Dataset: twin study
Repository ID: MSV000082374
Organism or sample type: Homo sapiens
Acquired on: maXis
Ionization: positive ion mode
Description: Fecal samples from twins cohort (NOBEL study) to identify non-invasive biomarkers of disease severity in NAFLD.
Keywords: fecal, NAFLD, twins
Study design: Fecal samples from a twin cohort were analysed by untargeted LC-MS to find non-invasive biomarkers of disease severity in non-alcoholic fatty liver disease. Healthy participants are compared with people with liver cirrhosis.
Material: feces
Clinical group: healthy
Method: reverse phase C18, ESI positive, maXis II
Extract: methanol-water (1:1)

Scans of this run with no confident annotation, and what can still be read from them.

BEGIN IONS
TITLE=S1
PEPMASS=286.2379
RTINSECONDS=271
81.071 4
86.097 54 C5H12N+
87.100 4
95.087 4
132.101 100 C6H14NO2+ loss of C10H18O
133.103 6
155.146 6
240.233 14 C15H30NO+ loss of CH2O2
268.228 11
286.237 16 C16H32NO3+ (precursor)
END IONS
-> [M+H]+ of C16H31NO3; a weak lead is 2-(decanoylamino)hexanoic acid, CCCCCCCCCC(=O)NC(CCCC)C(=O)O or something close to it. Class: Carboxylic acids and derivatives.
Possible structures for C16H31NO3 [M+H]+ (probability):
  Leu-C10:0, CCCCCCCCCC(=O)NC(CC(C)C)C(=O)O, p=0.30
  2-(decanoylamino)hexanoic acid, CCCCCCCCCC(=O)NC(CCCC)C(=O)O, p=0.04
  2-(decanoylamino)-3-methylpentanoic acid, CCCCCCCCCC(=O)NC(C(=O)O)C(C)CC (in silico), p=0.03
  other, p=0.63

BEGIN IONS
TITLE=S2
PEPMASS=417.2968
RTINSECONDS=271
81.068 8
106.050 70 C3H8NO3+
108.036 8
116.034 37 C4H6NO3+
117.068 9
121.101 14 C9H13+
123.117 10 C9H15+
135.114 13
145.060 100 C5H9N2O3+
163.074 27
237.222 17 C16H29O+ loss of C5H12N2O5
237.911 10
238.221 15
266.247 32 C17H32NO+ loss of C4H9NO5
284.259 20 C17H34NO2+ loss of C4H7NO4
294.238 12
312.255 55
313.263 10
346.147 8
381.275 10 C21H37N2O4+ loss of 2 H2O
399.289 53
400.289 11
END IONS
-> Tentative composition C21H41N2O6+. This scan alone may not settle the call.
Possible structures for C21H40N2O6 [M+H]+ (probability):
  CCCCCCCCCCCCCC(O)CC(=O)NCC(=O)NC(CO)C(=O)O (in silico), p=0.07
  CCCCCCCCCCCCCCC(O)C(=O)NCC(=O)NC(CO)C(=O)O (in silico), p=0.04
  other, p=0.89

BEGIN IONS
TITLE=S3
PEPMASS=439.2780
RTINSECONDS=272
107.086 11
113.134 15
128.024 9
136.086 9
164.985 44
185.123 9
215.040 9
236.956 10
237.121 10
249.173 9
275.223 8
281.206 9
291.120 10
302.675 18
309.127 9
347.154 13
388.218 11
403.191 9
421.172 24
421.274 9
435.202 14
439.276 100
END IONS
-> Ion formula C21H40N2NaO6+; adduct and structure open. Another ion of the same compound would help confirm this. Some main peaks are unassigned, so the spectrum may be mixed.

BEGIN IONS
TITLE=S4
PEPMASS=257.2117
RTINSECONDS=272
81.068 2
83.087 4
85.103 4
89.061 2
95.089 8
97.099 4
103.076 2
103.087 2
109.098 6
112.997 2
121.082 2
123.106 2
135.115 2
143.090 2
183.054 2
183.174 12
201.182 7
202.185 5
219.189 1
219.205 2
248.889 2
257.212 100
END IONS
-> Tentative composition C15H29O3+.

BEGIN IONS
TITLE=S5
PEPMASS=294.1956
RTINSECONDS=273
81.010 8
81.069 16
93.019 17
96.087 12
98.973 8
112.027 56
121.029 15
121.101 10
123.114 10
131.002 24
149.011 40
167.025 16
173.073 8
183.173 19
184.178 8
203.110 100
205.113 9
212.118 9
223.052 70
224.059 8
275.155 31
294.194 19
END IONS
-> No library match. No formula scored well. By mass alone: 121.101 C9H13+, 81.069 C6H9+.

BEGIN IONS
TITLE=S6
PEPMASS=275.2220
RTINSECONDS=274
81.071 10 C6H9+ loss of C9H22O4
83.048 3
83.083 5
85.062 5
85.101 22 C6H13+ loss of C9H18O4
95.086 20 C7H11+ loss of C8H20O4
109.102 39
110.105 6
123.114 3
139.038 4
150.970 3
165.165 5 C12H21+ loss of C3H10O4
166.161 5
175.026 4
183.128 5
183.175 73 C12H23O+ loss of C3H8O3
184.139 3
184.177 17
201.183 12
219.195 8 C12H27O3+ loss of C3H4O
257.211 100 C15H29O3+ loss of H2O
258.218 14
END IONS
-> Probably MG 12:0, C15H30O4, as [M+H]+.

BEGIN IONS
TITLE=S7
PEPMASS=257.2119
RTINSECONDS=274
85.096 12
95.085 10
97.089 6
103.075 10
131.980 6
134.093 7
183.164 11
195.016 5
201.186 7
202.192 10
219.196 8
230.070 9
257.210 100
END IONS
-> Tentative composition C15H29O3+. This scan alone may not settle the call.

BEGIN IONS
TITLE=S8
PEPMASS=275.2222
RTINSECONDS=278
81.068 4
83.085 10 C6H11+ loss of C9H20O4
85.063 5
85.102 50 C6H13+ loss of C9H18O4
90.062 6
95.085 44 C7H11+ loss of C8H20O4
96.091 5
103.074 7
109.101 37 C8H13+ loss of C7H18O4
113.132 9 C8H17+ loss of C7H14O4
124.122 4
145.098 5
161.124 7
165.163 23 C12H21+ loss of C3H10O4
183.176 100
184.179 18
201.186 39 C12H25O2+ loss of C3H6O2
202.184 5
219.191 11
220.195 5
257.210 52 C15H29O3+ loss of H2O
258.215 13
END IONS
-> Ion formula C15H31O4+; adduct and structure open. Class: Glycerolipids.

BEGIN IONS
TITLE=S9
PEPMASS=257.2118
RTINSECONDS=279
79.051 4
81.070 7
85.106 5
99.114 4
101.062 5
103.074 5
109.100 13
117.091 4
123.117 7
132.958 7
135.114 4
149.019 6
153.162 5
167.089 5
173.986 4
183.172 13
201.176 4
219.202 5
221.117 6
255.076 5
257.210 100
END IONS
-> Tentative composition C15H29O3+. This scan alone may not settle the call.

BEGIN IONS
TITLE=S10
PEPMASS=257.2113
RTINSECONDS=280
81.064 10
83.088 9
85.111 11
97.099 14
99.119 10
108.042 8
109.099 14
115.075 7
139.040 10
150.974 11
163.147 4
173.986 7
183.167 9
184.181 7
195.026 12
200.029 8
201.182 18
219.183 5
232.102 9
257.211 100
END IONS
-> Tentative composition C15H29O3+. This scan alone may not settle the call.

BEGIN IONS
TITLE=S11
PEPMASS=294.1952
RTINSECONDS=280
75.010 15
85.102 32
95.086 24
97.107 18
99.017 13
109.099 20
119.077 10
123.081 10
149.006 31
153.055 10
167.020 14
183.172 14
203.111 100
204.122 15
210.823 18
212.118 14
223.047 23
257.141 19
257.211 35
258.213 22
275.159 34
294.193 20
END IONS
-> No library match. No formula scored well. By mass alone: 95.086 C7H11+.

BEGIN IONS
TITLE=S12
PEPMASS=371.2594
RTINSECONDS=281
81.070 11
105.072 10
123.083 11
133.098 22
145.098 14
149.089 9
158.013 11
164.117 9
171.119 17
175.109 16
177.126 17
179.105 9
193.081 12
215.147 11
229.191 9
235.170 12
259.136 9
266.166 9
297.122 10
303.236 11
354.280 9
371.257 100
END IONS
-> Tentative composition C24H35O3+. This scan alone may not settle the call.

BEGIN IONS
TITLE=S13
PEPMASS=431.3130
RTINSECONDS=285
88.040 5 C3H6NO2+
106.049 20 C3H8NO3+
107.084 5
145.061 20 C5H9N2O3+
146.067 4
163.072 24
251.234 8
279.233 4
280.261 20
281.264 5
298.277 35
299.278 8
308.257 4
326.270 100 C19H36NO3+ loss of C3H7NO3
327.271 25
328.272 4
395.290 17 C22H39N2O4+ loss of 2 H2O
397.304 12
413.302 79 C22H41N2O5+ loss of H2O
414.312 19
415.317 9
429.261 5
END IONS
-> Tentative composition C22H43N2O6+. This scan alone may not settle the call.

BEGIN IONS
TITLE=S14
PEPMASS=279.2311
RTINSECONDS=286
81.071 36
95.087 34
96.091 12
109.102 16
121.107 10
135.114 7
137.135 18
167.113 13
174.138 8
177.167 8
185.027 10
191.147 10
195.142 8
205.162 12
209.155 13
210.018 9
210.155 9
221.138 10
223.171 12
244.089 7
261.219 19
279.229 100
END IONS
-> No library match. No formula scored well. Neutral losses: H2O to 261.219.

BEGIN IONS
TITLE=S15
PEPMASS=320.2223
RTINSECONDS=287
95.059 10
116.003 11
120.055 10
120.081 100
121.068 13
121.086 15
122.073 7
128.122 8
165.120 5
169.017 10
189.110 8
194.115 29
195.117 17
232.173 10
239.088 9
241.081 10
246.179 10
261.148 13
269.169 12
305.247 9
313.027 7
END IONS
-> [M+H]+ of C19H29NO3; probably Phe-C10:0, CCCCCCCCCC(=O)NC(Cc1ccccc1)C(=O)O or a near isomer.

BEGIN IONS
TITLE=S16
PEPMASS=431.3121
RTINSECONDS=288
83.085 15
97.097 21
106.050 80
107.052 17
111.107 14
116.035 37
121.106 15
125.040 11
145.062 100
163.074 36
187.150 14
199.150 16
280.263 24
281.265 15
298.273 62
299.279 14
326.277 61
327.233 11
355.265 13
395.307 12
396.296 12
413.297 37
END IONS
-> Tentative composition C22H43N2O6+.

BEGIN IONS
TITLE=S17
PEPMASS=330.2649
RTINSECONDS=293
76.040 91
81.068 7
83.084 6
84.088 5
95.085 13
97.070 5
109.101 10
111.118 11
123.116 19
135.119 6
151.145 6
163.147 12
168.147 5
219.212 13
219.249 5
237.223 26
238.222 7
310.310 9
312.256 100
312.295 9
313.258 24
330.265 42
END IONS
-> Ion formula C18H36NO4+; adduct and structure open. This scan alone may not settle the call.

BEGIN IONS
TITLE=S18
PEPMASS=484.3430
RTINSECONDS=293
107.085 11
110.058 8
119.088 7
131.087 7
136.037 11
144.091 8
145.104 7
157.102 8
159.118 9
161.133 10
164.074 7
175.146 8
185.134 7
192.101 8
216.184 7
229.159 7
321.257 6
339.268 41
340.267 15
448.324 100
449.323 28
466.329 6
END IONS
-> Tentative composition C30H46NO4+.

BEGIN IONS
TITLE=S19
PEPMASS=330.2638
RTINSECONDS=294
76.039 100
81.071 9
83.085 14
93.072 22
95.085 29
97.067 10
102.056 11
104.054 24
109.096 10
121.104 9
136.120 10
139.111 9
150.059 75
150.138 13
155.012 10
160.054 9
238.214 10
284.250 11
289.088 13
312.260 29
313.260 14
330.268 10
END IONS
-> [M+H]+ of C18H35NO4; a weak lead is 3-hydroxyhexadecanoyl glycine, CCCCCCCCCCCCCC(O)CC(=O)NCC(=O)O or something close to it. Some main peaks are unassigned, so the spectrum may be mixed.

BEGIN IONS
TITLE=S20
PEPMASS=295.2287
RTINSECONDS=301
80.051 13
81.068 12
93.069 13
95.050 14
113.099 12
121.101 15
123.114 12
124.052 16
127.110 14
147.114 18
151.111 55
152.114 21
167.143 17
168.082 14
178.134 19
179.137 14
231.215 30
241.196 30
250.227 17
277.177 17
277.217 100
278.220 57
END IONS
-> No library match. No formula scored well. Neutral losses: H2O to 277.217, 3 H2O to 241.196. By mass alone: 167.143 C11H19O+.

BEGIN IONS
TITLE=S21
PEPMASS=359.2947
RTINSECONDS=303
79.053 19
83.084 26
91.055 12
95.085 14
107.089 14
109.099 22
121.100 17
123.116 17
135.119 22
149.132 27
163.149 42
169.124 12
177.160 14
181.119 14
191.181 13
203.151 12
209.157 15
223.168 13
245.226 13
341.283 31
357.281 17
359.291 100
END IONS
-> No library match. No formula scored well. By mass alone: 149.132 C11H17+, 123.116 C9H15+, 91.055 C7H7+. Often a marker: 91.055 (benzyl or tropylium); isomers are possible.

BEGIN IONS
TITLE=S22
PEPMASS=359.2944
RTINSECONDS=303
81.071 8 C6H9+
95.088 16
107.086 9 C8H11+
109.101 10 C8H13+
121.102 11 C9H13+
135.115 15
149.133 21 C11H17+
151.112 7 C10H15O+
163.147 15
177.164 13 C13H21+ loss of C11H18O2
181.121 8
191.178 9 C14H23+ loss of C10H16O2
195.137 14 C12H19O2+ loss of C12H20
205.193 7
223.168 7 C14H23O2+ loss of C10H16
231.210 7 C17H27+ loss of C7H12O2
245.225 8 C18H29+ loss of C6H10O2
263.201 14 C17H27O2+ loss of C7H12
323.270 18
341.284 11 C24H37O+ loss of H2O
357.275 8
359.294 100 C24H39O2+ (precursor)
END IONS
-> [M+H-H2O]+ of C24H40O3; a weak lead is Lithocholic acid, CC(CCC(=O)O)C1CCC2C3CCC4CC(O)CCC4(C)C3CCC12C or something close to it. Class: Steroids and steroid derivatives.
Possible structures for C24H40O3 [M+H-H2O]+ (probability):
  CC(CCC(=O)O)C1CCC2C3CCC4(O)CCCCC4(C)C3CCC12C, p=0.04
  Lithocholic acid, CC(CCC(=O)O)C1CCC2C3CCC4CC(O)CCC4(C)C3CCC12C, p=0.04
  CC(CCC(=O)O)C1CCC2C3CCC4CCCC(O)C4(C)C3CCC12C, p=0.04
  other, p=0.88
